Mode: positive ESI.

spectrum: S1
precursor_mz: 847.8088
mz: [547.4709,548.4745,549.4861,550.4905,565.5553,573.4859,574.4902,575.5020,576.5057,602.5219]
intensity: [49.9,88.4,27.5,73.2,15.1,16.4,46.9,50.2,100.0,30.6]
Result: Best ion formula, uncertain: C55H107O5+. This ion alone may not settle the call. Eluted at 14.1 min. CE 35.

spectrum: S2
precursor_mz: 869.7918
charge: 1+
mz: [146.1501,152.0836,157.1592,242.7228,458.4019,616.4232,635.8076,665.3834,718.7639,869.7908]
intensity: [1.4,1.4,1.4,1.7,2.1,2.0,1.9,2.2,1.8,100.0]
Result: Composition C55H106NaO5+; not identified further. This ion alone may not settle the call. Eluted at 14.1 min. CE 35.

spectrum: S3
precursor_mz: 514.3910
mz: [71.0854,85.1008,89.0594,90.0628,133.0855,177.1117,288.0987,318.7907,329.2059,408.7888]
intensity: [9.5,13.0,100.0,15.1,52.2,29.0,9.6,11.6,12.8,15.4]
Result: Small ions: 89.0594 C4H9O2+, 85.1008 C6H13+, 71.0854 C5H11+. Possible markers: 89.0594 (polyethylene glycol unit). No confident formula. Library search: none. Eluted at 14.1 min. CE 35.

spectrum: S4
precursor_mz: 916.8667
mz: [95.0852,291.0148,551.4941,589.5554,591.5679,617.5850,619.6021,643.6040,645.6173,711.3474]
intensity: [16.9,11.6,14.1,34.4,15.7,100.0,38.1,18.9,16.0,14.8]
ann: ["C7H11+",null,null,"C39H73O3+","C39H75O3+","C41H77O3+","C41H79O3+",null,"C43H81O3+",null]
Result: Best ion formula, uncertain: C59H114NO5+. Eluted at 14.1 min. CE 35.

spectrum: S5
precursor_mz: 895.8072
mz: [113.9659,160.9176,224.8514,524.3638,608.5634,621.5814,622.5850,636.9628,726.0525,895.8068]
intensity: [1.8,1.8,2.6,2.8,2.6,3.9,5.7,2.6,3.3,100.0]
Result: Composition C57H108NaO5+; not identified further. This ion alone may not settle the call. Eluted at 14.1 min. CE 35.

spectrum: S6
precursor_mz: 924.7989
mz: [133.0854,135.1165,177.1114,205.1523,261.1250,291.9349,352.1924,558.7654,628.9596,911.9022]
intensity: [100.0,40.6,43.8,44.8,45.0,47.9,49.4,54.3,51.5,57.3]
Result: Composition C57H107NNaO6+; not identified further. This ion alone may not settle the call. Eluted at 14.0 min. CE 35.

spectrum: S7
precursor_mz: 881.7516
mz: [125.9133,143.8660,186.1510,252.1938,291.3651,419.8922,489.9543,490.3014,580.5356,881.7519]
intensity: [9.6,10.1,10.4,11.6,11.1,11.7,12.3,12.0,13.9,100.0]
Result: Best ion formula, uncertain: C55H102NaO6+. A better scan would help confirm this. Eluted at 14.1 min. CE 35.

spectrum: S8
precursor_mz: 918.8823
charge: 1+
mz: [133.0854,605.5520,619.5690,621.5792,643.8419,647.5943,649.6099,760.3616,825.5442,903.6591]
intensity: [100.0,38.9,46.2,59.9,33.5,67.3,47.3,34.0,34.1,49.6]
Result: Best ion formula, uncertain: C59H116NO5+. A better scan would help confirm this. Eluted at 14.1 min. CE 35.

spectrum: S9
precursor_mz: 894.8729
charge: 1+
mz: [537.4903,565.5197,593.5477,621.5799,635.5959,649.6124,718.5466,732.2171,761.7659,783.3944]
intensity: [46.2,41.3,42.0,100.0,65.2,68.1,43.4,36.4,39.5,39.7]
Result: Best ion formula, uncertain: C57H114NO5+. What was isolated is the M+2 isotope of that ion. Eluted at 14.1 min. CE 35.

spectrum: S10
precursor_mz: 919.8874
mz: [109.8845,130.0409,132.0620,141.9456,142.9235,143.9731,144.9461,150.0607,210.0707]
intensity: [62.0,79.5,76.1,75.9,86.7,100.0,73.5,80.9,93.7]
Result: Best ion formula, uncertain: C59H116NO5+. What was isolated is the M+1 isotope of that ion. Eluted at 14.1 min. CE 35.

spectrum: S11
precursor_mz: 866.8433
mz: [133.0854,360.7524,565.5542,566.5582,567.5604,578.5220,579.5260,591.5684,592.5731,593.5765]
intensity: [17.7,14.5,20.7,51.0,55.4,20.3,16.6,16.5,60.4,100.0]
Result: Best ion formula, uncertain: C55H110NO5+. What was isolated is the M+2 isotope of that ion. Eluted at 14.1 min. CE 35.

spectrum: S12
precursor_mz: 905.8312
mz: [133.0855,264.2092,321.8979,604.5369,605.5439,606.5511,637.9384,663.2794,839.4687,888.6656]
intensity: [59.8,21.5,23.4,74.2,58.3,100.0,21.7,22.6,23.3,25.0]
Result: Best ion formula, uncertain: C57H110NO6+. What was isolated is the M+1 isotope of that ion. The spectrum may be mixed. Eluted at 14.1 min. CE 35.

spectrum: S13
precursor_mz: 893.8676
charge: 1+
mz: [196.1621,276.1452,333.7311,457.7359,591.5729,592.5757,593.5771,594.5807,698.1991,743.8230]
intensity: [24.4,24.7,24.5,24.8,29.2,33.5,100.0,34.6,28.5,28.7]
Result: Best ion formula, uncertain: C57H114NO5+. What was isolated is the M+1 isotope of that ion. Eluted at 14.1 min. CE 35.

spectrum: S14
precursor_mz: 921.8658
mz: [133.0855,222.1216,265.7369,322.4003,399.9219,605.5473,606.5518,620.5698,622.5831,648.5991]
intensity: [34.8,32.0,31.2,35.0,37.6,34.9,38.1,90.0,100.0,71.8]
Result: Composition C58H114NO6+; not identified further. What was isolated is the M+1 isotope of that ion. The spectrum may be mixed. Eluted at 14.1 min. CE 35.

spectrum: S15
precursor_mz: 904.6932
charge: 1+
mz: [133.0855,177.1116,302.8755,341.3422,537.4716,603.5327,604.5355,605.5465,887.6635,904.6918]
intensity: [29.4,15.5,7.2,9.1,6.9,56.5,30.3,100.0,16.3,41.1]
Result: Best ion formula, uncertain: C46H98NO15+. A better scan would help confirm this. Eluted at 14.1 min. CE 35.

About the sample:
Species: Homo sapiens
Acquired on: Obitrap ID-X Tribrid
Clinical group: deceased body donor
Decomposition stage: Fresh
Material: tibial bone
Method: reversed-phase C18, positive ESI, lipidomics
Time: 2-10 days (fresh, pre-placement)
Dataset: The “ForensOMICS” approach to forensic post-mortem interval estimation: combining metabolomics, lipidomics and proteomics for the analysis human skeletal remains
